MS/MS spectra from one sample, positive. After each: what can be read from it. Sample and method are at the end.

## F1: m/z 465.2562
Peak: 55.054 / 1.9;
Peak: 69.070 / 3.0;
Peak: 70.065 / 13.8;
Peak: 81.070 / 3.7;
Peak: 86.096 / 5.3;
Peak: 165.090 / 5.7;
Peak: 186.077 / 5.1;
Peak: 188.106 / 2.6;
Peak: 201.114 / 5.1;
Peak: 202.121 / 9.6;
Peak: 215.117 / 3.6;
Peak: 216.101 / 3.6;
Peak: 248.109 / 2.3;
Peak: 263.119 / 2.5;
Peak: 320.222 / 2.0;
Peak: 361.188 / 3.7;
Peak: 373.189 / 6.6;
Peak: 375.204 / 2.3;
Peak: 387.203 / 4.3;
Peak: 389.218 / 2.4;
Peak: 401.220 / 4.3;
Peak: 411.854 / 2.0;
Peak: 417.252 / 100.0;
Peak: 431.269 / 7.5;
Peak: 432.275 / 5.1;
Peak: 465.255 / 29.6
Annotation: Losses from the precursor: CH4S to 417.252. Low-mass fragments fit 86.096 C5H12N+, 70.065 C4H8N+. Tentative formulas, best first: C28H37N2O2S+ (score 0.12, explains 100%). Elutes at 529 s.

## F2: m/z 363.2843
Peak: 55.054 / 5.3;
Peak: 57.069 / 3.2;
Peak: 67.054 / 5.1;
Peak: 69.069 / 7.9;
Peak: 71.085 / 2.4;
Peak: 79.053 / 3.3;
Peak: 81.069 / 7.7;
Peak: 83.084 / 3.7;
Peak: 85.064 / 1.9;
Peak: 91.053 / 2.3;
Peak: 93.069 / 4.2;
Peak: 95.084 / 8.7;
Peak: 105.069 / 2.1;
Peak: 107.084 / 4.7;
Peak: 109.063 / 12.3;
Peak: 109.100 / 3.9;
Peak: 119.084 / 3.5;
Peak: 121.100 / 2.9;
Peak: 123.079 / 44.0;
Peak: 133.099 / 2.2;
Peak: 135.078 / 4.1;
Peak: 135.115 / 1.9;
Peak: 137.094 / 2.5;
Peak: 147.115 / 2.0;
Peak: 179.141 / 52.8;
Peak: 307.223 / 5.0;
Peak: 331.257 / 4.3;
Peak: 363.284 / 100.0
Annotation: Low-mass fragments fit 83.084 C6H11+, 69.069 C5H9+, 57.069 C4H9+, 55.054 C4H7+. Elutes at 519 s.

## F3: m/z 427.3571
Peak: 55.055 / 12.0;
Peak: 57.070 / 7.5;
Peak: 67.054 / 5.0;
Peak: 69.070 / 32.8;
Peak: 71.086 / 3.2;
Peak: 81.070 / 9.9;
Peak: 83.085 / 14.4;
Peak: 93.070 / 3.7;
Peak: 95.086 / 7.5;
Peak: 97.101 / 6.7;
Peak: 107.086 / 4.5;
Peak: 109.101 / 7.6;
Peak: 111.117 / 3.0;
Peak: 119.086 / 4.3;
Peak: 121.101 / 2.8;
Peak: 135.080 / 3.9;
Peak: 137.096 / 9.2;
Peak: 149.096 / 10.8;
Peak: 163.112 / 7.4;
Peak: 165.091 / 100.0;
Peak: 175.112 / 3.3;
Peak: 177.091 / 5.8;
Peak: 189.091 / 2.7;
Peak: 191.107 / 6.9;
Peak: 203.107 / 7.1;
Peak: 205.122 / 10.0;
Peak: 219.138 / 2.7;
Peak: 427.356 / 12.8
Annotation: Ion C29H47O2+, likely [M+H]+ of C29H46O2; structure open. Confidence 0.85. Elutes at 524 s.
Peak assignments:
  427.356 = C29H47O2+ (precursor)
  205.122 = C13H17O2+
  203.107 = C13H15O2+
  191.107 = C12H15O2+
  177.091 = C11H13O2+
  165.091 = C10H13O2+
  163.112 = C11H15O+
  149.096 = C10H13O+
  137.096 = C9H13O+
  119.086 = C9H11+
  109.101 = C8H13+
  107.086 = C8H11+
  97.101 = C7H13+
  95.086 = C7H11+
  83.085 = C6H11+
  81.070 = C6H9+
  69.070 = C5H9+
  67.054 = C5H7+
  57.070 = C4H9+
  55.055 = C4H7+
Ranked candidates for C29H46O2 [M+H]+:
  0.49 CC(C)=CCCC(C)=CCCC(C)CCCC1(C)CCc2c(C)c(O)c(C)c(C)c2O1
  0.51 something else

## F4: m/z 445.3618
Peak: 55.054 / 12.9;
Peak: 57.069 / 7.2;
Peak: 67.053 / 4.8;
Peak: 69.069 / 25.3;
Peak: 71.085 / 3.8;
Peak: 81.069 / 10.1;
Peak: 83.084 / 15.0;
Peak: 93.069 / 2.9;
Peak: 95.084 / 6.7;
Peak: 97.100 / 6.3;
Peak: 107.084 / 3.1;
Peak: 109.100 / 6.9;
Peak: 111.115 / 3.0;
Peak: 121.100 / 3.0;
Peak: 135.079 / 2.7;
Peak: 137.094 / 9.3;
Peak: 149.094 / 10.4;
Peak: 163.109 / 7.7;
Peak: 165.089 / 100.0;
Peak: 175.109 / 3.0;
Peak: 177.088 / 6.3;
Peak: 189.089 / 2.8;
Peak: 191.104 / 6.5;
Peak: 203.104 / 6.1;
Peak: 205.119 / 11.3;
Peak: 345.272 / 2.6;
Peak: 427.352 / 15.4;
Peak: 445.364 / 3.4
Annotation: Losses from the precursor: H2O to 427.352. Low-mass fragments fit 83.084 C6H11+, 69.069 C5H9+, 57.069 C4H9+, 55.054 C4H7+. Elutes at 520 s.

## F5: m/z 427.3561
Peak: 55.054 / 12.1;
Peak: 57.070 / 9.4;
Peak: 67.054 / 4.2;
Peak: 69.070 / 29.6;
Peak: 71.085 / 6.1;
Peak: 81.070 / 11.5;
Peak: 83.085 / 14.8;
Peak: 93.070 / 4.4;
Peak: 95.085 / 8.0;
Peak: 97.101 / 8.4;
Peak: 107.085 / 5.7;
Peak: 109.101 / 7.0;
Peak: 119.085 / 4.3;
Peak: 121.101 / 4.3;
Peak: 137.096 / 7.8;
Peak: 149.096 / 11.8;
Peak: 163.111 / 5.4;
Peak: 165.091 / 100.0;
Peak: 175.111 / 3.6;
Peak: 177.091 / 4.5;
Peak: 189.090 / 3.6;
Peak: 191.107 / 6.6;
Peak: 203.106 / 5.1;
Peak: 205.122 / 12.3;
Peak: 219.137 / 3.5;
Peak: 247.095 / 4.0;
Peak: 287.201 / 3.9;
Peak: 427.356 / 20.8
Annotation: Ion C29H47O2+, likely [M+H]+ of C29H46O2; structure open. Confidence 0.84. Elutes at 531 s.
Peak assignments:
  427.356 = C29H47O2+ (precursor)
  205.122 = C13H17O2+
  203.106 = C13H15O2+
  191.107 = C12H15O2+
  177.091 = C11H13O2+
  165.091 = C10H13O2+
  163.111 = C11H15O+
  149.096 = C10H13O+
  137.096 = C9H13O+
  121.101 = C9H13+
  119.085 = C9H11+
  109.101 = C8H13+
  107.085 = C8H11+
  97.101 = C7H13+
  95.085 = C7H11+
  93.070 = C7H9+
  83.085 = C6H11+
  81.070 = C6H9+
  71.085 = C5H11+
  69.070 = C5H9+
  67.054 = C5H7+
  57.070 = C4H9+
  55.054 = C4H7+
Ranked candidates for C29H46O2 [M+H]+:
  0.49 CC(C)=CCCC(C)=CCCC(C)CCCC1(C)CCc2c(C)c(O)c(C)c(C)c2O1
  0.51 something else

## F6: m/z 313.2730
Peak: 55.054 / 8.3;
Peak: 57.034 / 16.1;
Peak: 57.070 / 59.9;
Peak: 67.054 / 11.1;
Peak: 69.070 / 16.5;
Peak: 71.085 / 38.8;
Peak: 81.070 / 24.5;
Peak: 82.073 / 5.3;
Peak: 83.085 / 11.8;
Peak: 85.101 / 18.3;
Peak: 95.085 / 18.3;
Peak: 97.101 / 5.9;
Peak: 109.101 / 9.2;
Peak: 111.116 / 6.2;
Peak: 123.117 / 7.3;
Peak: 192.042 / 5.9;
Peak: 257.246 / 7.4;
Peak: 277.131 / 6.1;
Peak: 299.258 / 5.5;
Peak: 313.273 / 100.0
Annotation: The ion is C19H37O3+. This scan alone may not settle the call. Confidence 0.94. Elutes at 529 s.
Peak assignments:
  313.273 = C19H37O3+ (precursor)
  299.258 = C18H35O3+
  257.246 = C16H33O2+
  123.117 = C9H15+
  111.116 = C8H15+
  109.101 = C8H13+
  97.101 = C7H13+
  95.085 = C7H11+
  85.101 = C6H13+
  83.085 = C6H11+
  81.070 = C6H9+
  71.085 = C5H11+
  69.070 = C5H9+
  67.054 = C5H7+
  57.070 = C4H9+
  57.034 = C3H5O+
  55.054 = C4H7+

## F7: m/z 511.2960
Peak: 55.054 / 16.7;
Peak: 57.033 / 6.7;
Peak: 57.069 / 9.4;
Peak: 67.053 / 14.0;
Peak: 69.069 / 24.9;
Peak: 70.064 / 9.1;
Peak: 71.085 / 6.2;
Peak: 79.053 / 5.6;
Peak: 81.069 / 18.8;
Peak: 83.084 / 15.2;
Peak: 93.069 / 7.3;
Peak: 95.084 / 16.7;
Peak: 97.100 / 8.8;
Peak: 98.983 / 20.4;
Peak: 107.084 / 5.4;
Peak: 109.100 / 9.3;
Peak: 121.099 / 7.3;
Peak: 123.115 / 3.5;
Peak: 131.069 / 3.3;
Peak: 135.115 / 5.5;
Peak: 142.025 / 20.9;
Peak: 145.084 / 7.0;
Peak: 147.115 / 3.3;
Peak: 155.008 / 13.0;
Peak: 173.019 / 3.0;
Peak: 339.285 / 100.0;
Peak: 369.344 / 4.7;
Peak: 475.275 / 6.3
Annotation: Low-mass fragments fit 97.100 C7H13+, 83.084 C6H11+, 71.085 C5H11+, 70.064 C4H8N+, 69.069 C5H9+, 57.069 C4H9+, 57.033 C3H5O+, 55.054 C4H7+. Elutes at 520 s.

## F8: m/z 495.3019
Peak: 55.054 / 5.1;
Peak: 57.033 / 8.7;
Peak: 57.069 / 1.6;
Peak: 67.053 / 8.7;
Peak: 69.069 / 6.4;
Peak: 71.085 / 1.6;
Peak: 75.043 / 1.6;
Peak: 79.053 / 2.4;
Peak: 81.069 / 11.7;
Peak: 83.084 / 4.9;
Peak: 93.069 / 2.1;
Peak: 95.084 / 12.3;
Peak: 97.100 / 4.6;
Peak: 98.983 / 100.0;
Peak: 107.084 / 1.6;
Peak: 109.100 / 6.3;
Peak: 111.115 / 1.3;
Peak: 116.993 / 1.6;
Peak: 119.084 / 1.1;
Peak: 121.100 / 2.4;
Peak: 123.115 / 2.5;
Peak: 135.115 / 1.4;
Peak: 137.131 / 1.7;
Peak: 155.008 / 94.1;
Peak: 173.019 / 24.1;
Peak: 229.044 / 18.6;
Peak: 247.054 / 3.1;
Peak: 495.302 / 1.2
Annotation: Low-mass fragments fit 69.069 C5H9+, 57.033 C3H5O+, 55.054 C4H7+. Elutes at 519 s.

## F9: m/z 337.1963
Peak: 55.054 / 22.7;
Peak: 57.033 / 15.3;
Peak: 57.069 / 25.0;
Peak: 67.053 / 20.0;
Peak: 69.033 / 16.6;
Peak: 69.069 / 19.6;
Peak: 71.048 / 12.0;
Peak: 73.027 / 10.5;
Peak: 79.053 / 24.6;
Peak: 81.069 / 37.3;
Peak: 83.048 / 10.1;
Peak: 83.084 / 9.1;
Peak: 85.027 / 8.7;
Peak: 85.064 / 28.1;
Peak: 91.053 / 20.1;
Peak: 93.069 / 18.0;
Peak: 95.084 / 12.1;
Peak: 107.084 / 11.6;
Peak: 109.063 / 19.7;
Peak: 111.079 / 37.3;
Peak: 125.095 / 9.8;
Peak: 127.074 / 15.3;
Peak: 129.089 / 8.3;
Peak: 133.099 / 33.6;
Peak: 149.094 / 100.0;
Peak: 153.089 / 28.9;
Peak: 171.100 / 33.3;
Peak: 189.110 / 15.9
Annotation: Low-mass fragments fit 83.084 C6H11+, 73.027 C3H5O2+, 69.069 C5H9+, 57.069 C4H9+, 57.033 C3H5O+, 55.054 C4H7+. Elutes at 521 s.

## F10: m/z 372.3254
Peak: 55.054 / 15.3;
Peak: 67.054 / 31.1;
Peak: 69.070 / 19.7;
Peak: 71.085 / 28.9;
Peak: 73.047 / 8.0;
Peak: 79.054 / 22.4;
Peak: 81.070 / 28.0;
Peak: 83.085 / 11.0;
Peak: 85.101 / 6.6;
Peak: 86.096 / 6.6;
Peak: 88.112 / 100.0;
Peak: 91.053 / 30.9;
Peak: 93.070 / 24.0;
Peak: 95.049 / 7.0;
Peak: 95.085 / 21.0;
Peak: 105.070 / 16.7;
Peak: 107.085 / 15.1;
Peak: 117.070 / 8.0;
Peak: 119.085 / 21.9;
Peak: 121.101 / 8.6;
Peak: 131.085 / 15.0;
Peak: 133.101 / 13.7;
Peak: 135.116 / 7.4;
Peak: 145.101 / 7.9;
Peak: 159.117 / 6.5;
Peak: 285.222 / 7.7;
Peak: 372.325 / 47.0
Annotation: Tentative composition C25H42NO+. This scan alone may not settle the call. Confidence 0.88. Elutes at 525 s.
Peak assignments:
  372.325 = C25H42NO+ (precursor)
  285.222 = C20H29O+
  159.117 = C12H15+
  145.101 = C11H13+
  135.116 = C10H15+
  133.101 = C10H13+
  131.085 = C10H11+
  121.101 = C9H13+
  119.085 = C9H11+
  117.070 = C9H9+
  107.085 = C8H11+
  105.070 = C8H9+
  95.085 = C7H11+
  95.049 = C6H7O+
  93.070 = C7H9+
  91.053 = C7H7+
  88.112 = C5H14N+
  86.096 = C5H12N+
  85.101 = C6H13+
  83.085 = C6H11+
  81.070 = C6H9+
  79.054 = C6H7+
  71.085 = C5H11+
  69.070 = C5H9+
  67.054 = C5H7+
  55.054 = C4H7+
Ranked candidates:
  0.06 amylamine-C20:5, CCC=CCC=CCC=CCC=CCC=CCCCC(=O)NCCCCC as [M+H]+
  0.05 CCCCCNC(=O)CCCC=CCC=CCC=CC=CC(O)CCCCC as [M+H-H2O]+ (in silico)
  0.89 something else

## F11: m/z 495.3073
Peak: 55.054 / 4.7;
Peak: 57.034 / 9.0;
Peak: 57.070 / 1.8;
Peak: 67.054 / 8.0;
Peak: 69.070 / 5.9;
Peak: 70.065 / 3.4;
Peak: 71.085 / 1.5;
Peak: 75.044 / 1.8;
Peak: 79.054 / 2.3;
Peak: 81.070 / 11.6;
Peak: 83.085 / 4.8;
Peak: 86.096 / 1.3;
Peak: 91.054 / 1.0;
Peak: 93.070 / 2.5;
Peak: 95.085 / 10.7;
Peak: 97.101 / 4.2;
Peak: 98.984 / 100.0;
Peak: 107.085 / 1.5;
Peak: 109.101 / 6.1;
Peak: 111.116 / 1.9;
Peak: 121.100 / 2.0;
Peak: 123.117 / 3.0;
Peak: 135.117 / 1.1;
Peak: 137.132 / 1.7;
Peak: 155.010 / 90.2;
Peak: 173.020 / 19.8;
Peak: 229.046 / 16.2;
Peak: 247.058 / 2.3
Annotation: Ion C24H48O8P+, likely [M+H]+ of C24H47O8P; structure open. Class: Glycerophospholipids. Confidence 0.99. Elutes at 531 s.
Peak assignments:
  229.046 = C6H14O7P+
  173.020 = C3H10O6P+
  155.010 = C3H8O5P+
  109.101 = C8H13+
  98.984 = H4O4P+
  97.101 = C7H13+
  95.085 = C7H11+
  83.085 = C6H11+
  81.070 = C6H9+
  69.070 = C5H9+
  67.054 = C5H7+
  57.034 = C3H5O+
  55.054 = C4H7+

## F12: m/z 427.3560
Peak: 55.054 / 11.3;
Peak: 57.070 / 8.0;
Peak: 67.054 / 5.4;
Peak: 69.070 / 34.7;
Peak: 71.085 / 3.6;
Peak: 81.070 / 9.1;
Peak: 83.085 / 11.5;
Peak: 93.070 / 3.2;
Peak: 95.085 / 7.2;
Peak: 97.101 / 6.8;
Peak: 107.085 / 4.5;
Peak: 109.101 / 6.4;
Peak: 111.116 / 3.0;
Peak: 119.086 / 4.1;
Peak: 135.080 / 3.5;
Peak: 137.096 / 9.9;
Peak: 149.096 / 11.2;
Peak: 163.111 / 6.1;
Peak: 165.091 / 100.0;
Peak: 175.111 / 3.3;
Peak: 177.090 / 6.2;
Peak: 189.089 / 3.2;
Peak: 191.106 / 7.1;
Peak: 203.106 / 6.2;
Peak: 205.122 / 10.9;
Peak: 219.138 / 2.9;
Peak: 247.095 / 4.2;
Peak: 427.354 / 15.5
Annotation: Ion C29H47O2+, likely [M+H]+ of C29H46O2; structure open. Confidence 0.84. Elutes at 528 s.
Peak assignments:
  427.354 = C29H47O2+ (precursor)
  205.122 = C13H17O2+
  203.106 = C13H15O2+
  191.106 = C12H15O2+
  177.090 = C11H13O2+
  165.091 = C10H13O2+
  163.111 = C11H15O+
  149.096 = C10H13O+
  137.096 = C9H13O+
  119.086 = C9H11+
  109.101 = C8H13+
  107.085 = C8H11+
  97.101 = C7H13+
  95.085 = C7H11+
  83.085 = C6H11+
  81.070 = C6H9+
  69.070 = C5H9+
  67.054 = C5H7+
  57.070 = C4H9+
  55.054 = C4H7+
Ranked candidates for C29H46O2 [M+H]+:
  0.49 CC(C)=CCCC(C)=CCCC(C)CCCC1(C)CCc2c(C)c(O)c(C)c(C)c2O1
  0.51 something else

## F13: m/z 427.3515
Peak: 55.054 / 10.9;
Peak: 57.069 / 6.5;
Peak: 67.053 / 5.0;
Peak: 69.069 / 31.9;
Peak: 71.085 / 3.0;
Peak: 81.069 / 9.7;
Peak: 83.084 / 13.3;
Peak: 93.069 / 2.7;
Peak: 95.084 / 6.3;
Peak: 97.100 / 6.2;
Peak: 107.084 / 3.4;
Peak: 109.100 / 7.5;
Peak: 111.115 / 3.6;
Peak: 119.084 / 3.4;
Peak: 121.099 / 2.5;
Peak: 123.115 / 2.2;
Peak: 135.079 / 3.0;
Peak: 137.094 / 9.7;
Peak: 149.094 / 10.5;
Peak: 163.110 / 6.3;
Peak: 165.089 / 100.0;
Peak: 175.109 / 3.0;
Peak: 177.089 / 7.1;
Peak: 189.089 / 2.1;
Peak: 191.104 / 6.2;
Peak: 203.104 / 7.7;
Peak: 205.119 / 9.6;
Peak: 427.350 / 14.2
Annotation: Low-mass fragments fit 97.100 C7H13+, 83.084 C6H11+, 69.069 C5H9+, 57.069 C4H9+, 55.054 C4H7+. Elutes at 520 s.

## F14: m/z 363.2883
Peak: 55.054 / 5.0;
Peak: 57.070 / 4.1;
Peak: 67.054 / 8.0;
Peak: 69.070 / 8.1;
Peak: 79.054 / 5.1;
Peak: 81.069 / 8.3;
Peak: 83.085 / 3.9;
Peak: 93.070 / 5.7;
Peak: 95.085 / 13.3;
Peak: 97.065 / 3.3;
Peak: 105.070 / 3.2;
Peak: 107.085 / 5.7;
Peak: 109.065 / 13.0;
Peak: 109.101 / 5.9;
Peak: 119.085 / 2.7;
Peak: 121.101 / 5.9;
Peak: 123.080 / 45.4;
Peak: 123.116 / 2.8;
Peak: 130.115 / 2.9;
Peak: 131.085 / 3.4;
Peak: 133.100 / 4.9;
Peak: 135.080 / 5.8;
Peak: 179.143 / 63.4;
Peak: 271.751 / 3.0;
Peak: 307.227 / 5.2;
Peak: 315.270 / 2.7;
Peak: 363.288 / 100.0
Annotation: [M+H]+ of C23H38O3; a weak lead is methyl 11-(3,4-dimethyl-5-pentylfuran-2-yl)undec-10-enoate, CCCCCc1oc(C=CCCCCCCCCC(=O)OC)c(C)c1C or something close to it. Confidence 0.56. Elutes at 528 s.
Peak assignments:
  363.288 = C23H39O3+ (precursor)
  315.270 = C22H35O+
  307.227 = C19H31O3+
  179.143 = C12H19O+
  135.080 = C9H11O+
  133.100 = C10H13+
  131.085 = C10H11+
  123.116 = C9H15+
  123.080 = C8H11O+
  121.101 = C9H13+
  119.085 = C9H11+
  109.101 = C8H13+
  109.065 = C7H9O+
  107.085 = C8H11+
  105.070 = C8H9+
  97.065 = C6H9O+
  95.085 = C7H11+
  93.070 = C7H9+
  83.085 = C6H11+
  81.069 = C6H9+
  79.054 = C6H7+
  69.070 = C5H9+
  67.054 = C5H7+
  57.070 = C4H9+
  55.054 = C4H7+
Ranked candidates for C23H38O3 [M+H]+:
  0.56 methyl 11-(3,4-dimethyl-5-pentylfuran-2-yl)undec-10-enoate, CCCCCc1oc(C=CCCCCCCCCC(=O)OC)c(C)c1C
  0.44 something else

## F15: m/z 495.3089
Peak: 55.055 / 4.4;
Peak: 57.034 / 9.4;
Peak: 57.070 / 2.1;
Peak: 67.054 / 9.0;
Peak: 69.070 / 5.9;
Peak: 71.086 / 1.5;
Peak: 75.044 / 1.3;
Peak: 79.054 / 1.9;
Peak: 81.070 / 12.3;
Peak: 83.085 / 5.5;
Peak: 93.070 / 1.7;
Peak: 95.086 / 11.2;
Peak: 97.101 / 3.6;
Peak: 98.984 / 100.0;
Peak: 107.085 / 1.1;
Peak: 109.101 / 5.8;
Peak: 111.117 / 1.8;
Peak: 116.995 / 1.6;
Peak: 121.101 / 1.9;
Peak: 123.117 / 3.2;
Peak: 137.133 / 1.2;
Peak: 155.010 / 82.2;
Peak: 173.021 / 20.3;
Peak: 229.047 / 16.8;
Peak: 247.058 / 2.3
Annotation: Ion C24H48O8P+, likely [M+H]+ of C24H47O8P; structure open. Confidence 0.99. Elutes at 523 s.
Peak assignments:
  229.047 = C6H14O7P+
  173.021 = C3H10O6P+
  155.010 = C3H8O5P+
  109.101 = C8H13+
  98.984 = H4O4P+
  95.086 = C7H11+
  83.085 = C6H11+
  81.070 = C6H9+
  69.070 = C5H9+
  67.054 = C5H7+
  57.034 = C3H5O+
  55.055 = C4H7+

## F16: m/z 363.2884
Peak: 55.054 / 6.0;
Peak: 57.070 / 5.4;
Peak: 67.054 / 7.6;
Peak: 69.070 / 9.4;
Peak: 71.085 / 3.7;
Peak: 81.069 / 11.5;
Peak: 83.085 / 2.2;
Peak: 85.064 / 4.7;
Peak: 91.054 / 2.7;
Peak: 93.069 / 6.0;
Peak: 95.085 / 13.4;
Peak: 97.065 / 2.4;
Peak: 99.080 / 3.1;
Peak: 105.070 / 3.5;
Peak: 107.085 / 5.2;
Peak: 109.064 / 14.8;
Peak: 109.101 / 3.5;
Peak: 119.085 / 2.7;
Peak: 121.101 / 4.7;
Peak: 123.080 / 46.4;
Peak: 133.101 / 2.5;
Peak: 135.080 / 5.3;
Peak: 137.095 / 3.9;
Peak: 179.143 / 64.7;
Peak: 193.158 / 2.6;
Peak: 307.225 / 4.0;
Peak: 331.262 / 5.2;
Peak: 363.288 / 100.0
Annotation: [M+H]+ of C23H38O3; a weak lead is methyl 11-(3,4-dimethyl-5-pentylfuran-2-yl)undec-10-enoate, CCCCCc1oc(C=CCCCCCCCCC(=O)OC)c(C)c1C or something close to it. Class: Fatty Acyls. Confidence 0.57. Elutes at 532 s.
Peak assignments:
  363.288 = C23H39O3+ (precursor)
  331.262 = C22H35O2+
  307.225 = C19H31O3+
  193.158 = C13H21O+
  179.143 = C12H19O+
  137.095 = C9H13O+
  135.080 = C9H11O+
  123.080 = C8H11O+
  121.101 = C9H13+
  119.085 = C9H11+
  109.101 = C8H13+
  109.064 = C7H9O+
  107.085 = C8H11+
  105.070 = C8H9+
  99.080 = C6H11O+
  95.085 = C7H11+
  93.069 = C7H9+
  91.054 = C7H7+
  85.064 = C5H9O+
  81.069 = C6H9+
  71.085 = C5H11+
  69.070 = C5H9+
  67.054 = C5H7+
  57.070 = C4H9+
  55.054 = C4H7+
Ranked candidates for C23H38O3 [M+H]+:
  0.57 methyl 11-(3,4-dimethyl-5-pentylfuran-2-yl)undec-10-enoate, CCCCCc1oc(C=CCCCCCCCCC(=O)OC)c(C)c1C
  0.43 something else

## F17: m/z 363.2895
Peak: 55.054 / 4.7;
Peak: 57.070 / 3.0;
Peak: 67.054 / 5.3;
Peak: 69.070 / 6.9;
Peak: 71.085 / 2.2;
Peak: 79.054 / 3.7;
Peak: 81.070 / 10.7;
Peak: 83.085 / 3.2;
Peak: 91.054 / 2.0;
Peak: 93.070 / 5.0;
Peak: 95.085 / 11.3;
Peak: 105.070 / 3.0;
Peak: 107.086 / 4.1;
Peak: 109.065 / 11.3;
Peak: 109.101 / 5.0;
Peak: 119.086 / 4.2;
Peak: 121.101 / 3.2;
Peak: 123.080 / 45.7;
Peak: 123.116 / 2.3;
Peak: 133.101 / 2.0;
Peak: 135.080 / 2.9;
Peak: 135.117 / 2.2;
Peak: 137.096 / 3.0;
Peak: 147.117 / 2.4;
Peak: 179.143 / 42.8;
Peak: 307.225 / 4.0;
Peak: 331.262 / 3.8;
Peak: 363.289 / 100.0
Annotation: [M+H]+ of C23H38O3; a weak lead is methyl 11-(3,4-dimethyl-5-pentylfuran-2-yl)undec-10-enoate, CCCCCc1oc(C=CCCCCCCCCC(=O)OC)c(C)c1C or something close to it. Confidence 0.57. Elutes at 523 s.
Peak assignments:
  363.289 = C23H39O3+ (precursor)
  331.262 = C22H35O2+
  307.225 = C19H31O3+
  179.143 = C12H19O+
  147.117 = C11H15+
  137.096 = C9H13O+
  135.117 = C10H15+
  135.080 = C9H11O+
  133.101 = C10H13+
  123.116 = C9H15+
  123.080 = C8H11O+
  121.101 = C9H13+
  119.086 = C9H11+
  109.101 = C8H13+
  109.065 = C7H9O+
  107.086 = C8H11+
  105.070 = C8H9+
  95.085 = C7H11+
  93.070 = C7H9+
  91.054 = C7H7+
  83.085 = C6H11+
  81.070 = C6H9+
  79.054 = C6H7+
  71.085 = C5H11+
  69.070 = C5H9+
  67.054 = C5H7+
  57.070 = C4H9+
  55.054 = C4H7+
Ranked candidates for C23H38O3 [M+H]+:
  0.57 methyl 11-(3,4-dimethyl-5-pentylfuran-2-yl)undec-10-enoate, CCCCCc1oc(C=CCCCCCCCCC(=O)OC)c(C)c1C
  0.43 something else

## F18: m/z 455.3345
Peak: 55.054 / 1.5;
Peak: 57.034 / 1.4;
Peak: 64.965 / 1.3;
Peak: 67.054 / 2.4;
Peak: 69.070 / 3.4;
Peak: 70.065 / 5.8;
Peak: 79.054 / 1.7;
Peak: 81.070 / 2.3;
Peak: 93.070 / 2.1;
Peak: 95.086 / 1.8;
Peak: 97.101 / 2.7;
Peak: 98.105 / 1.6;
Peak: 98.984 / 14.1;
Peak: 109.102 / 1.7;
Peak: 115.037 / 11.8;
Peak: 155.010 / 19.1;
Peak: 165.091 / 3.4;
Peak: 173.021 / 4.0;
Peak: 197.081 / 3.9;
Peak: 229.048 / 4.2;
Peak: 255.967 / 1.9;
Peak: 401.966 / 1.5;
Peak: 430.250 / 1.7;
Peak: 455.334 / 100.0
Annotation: Low-mass fragments fit 109.102 C8H13+, 97.101 C7H13+, 95.086 C7H11+, 93.070 C7H9+, 81.070 C6H9+, 79.054 C6H7+, 70.065 C4H8N+, 69.070 C5H9+, 67.054 C5H7+, 57.034 C3H5O+, 55.054 C4H7+. Possible markers: 70.065 (proline immonium). Elutes at 524 s.

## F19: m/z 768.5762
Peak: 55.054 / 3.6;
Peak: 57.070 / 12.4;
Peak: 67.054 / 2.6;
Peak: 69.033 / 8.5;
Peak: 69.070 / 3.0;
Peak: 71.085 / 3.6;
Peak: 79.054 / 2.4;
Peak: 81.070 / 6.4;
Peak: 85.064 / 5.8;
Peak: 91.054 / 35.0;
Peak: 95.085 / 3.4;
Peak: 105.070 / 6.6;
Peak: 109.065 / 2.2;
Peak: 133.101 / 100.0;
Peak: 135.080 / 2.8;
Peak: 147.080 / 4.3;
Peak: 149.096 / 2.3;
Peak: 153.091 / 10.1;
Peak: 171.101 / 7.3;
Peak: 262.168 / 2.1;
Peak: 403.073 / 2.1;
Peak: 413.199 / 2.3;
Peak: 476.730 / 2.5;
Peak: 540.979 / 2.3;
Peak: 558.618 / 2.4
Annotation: Ion C47H78NO7+, likely [M+NH4]+ of C47H74O7; structure open. Confidence 0.78. Elutes at 526 s.
Peak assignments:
  171.101 = C9H15O3+
  153.091 = C9H13O2+
  147.080 = C10H11O+
  133.101 = C10H13+
  105.070 = C8H9+
  91.054 = C7H7+
  85.064 = C5H9O+
  81.070 = C6H9+
  69.033 = C4H5O+
  57.070 = C4H9+
Ranked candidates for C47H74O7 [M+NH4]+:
  0.08 CCCCCCCCCCCCCCCCCC(=O)OCC(O)C1OC(c2ccc(CCC)cc2)OC2C(CCC)OC(c3ccc(CCC)cc3)OC12 (in silico)
  0.05 CCCCCCCCCCCCCCCCCC(=O)OC(CO)C1OC(c2ccc(CCC)cc2)OC2C(CCC)OC(c3ccc(CCC)cc3)OC12 (in silico)
  0.87 something else

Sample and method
Organism or sample type: Mus musculus
Mass spectrometer: Q Exactive
Method: Q Exactive
Material: feces
Strain: C57BL/6J
Dataset: Hyperglycemic Gut Antibiotic Resilience
